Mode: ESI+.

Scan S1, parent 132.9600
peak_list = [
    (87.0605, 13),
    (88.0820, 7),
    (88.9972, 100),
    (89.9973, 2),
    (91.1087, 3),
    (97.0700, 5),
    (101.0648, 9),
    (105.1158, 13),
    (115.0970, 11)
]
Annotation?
Reads as inorganic or metal-containing ion. A better scan would help confirm this. Retention time: 76 s.

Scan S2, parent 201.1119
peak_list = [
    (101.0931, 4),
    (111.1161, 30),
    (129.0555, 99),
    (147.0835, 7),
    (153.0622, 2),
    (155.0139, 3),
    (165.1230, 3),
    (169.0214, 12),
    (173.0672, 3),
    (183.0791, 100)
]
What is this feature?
Tentative composition C10H17O4+. A better scan would help confirm this. Retention time: 77 s.
Assigned peaks: 129.0555 = C6H9O3+ (C4H8O lost); 111.1161 = C8H15+ (C2H2O4 lost)

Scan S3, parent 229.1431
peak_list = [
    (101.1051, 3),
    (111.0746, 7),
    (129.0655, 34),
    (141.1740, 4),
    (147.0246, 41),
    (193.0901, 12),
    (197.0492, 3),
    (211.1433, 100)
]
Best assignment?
Tentative composition C12H21O4+. A better scan would help confirm this. Some main peaks are unassigned, so the spectrum may be mixed. Retention time: 77 s.

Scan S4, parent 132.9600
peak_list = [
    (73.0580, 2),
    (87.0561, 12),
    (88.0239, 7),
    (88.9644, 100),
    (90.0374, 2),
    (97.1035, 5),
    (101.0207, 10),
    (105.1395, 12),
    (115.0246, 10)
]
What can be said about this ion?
Reads as inorganic or metal-containing ion. A better scan would help confirm this. Retention time: 77 s.

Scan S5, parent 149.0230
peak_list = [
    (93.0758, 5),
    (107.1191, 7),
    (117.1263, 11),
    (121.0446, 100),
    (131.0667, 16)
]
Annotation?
Tentative composition C8H5O3+. A better scan would help confirm this. Some main peaks are unassigned, so the spectrum may be mixed. Retention time: 78 s.

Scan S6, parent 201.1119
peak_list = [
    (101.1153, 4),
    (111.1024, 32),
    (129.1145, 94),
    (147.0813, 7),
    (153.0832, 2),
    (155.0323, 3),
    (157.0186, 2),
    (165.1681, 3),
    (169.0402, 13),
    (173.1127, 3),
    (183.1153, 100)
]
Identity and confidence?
Tentative composition C10H17O4+. A better scan would help confirm this. Some main peaks are unassigned, so the spectrum may be mixed. Retention time: 78 s.

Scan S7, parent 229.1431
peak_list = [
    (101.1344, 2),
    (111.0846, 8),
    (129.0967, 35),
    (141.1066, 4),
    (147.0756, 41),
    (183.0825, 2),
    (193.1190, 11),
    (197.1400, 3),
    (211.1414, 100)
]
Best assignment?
Tentative composition C12H21O4+. A better scan would help confirm this. Some main peaks are unassigned, so the spectrum may be mixed. Retention time: 78 s.

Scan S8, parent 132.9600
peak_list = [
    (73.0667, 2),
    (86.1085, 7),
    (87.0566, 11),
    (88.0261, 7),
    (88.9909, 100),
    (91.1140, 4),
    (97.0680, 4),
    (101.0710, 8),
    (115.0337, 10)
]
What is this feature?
Reads as inorganic or metal-containing ion. A better scan would help confirm this. Retention time: 79 s.

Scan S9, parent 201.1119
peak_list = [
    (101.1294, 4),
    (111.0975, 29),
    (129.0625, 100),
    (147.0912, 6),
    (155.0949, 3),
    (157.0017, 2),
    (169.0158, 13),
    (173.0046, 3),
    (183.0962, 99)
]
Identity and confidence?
Tentative composition C10H17O4+. A better scan would help confirm this. Some main peaks are unassigned, so the spectrum may be mixed. Retention time: 79 s.

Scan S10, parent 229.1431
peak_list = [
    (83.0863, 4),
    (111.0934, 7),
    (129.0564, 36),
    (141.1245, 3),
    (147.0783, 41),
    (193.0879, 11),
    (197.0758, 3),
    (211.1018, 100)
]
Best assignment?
Tentative composition C12H21O4+. A better scan would help confirm this. Some main peaks are unassigned, so the spectrum may be mixed. Retention time: 80 s.

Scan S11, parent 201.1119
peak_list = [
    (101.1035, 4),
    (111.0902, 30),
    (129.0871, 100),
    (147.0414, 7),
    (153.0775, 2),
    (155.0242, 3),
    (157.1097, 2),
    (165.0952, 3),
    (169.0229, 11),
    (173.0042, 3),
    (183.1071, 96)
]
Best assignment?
Tentative composition C10H17O4+. A better scan would help confirm this. Some main peaks are unassigned, so the spectrum may be mixed. Retention time: 80 s.

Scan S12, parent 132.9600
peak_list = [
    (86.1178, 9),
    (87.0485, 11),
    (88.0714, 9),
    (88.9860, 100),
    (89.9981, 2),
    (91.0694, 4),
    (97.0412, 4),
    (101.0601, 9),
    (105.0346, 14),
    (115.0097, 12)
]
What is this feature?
Reads as inorganic or metal-containing ion. A better scan would help confirm this. Retention time: 81 s.

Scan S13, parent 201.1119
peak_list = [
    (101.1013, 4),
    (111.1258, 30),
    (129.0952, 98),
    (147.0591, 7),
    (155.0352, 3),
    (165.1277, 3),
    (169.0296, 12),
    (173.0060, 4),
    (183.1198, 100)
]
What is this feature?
Tentative composition C10H17O4+. A better scan would help confirm this. Some main peaks are unassigned, so the spectrum may be mixed. Retention time: 81 s.

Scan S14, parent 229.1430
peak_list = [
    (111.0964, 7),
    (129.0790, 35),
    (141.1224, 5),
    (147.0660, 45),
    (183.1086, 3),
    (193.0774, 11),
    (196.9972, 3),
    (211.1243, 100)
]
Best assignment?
The ion is C12H21O4+. A better scan would help confirm this. Some main peaks are unassigned, so the spectrum may be mixed. Retention time: 82 s.

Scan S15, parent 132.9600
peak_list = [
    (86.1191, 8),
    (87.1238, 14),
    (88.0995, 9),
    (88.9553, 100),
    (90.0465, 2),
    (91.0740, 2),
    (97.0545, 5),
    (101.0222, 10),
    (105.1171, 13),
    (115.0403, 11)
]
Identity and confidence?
Reads as inorganic or metal-containing ion. A better scan would help confirm this. Retention time: 82 s.

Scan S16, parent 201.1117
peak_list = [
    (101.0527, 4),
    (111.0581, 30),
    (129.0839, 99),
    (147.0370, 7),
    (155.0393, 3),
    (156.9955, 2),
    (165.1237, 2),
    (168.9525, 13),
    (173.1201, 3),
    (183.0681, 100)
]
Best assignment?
Tentative composition C10H17O4+. A better scan would help confirm this. Some main peaks are unassigned, so the spectrum may be mixed. Retention time: 82 s.

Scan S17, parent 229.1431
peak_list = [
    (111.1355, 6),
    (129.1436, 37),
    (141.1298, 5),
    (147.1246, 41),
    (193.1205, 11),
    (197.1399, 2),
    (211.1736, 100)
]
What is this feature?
The ion is C12H21O4+. A better scan would help confirm this. Some main peaks are unassigned, so the spectrum may be mixed. Retention time: 83 s.

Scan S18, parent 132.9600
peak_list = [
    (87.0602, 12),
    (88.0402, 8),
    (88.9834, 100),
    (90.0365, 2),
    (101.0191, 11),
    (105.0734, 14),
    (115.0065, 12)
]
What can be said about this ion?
Reads as inorganic or metal-containing ion. A better scan would help confirm this. Retention time: 83 s.

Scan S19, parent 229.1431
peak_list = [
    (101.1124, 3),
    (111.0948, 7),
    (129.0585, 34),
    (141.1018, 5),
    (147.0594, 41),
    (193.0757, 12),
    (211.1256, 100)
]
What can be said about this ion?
Tentative composition C12H21O4+. A better scan would help confirm this. Some main peaks are unassigned, so the spectrum may be mixed. Retention time: 84 s.

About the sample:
Species: Homo sapiens
MS platform: LTQ Orbitrap Velos (Thermo Scientific)
Material: maternal plasma
Study: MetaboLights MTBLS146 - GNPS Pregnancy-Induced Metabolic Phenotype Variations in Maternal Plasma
Tags: Homo sapiens
